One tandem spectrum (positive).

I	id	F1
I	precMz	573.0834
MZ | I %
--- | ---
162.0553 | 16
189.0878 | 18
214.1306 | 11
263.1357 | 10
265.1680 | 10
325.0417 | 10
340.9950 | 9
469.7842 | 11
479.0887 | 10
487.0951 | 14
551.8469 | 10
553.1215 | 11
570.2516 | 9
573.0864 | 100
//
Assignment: Tentative composition C24H22NaO15+. A better scan would help confirm this. RT = 2.9 min

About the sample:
Source: Homo sapiens
Instrument: impact
Extract: ethanol-water (9:1)
Material: feces
Clinical group: healthy
Method: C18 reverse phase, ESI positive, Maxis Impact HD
Time: day 24
Dataset: Malawi Legume Study
MassIVE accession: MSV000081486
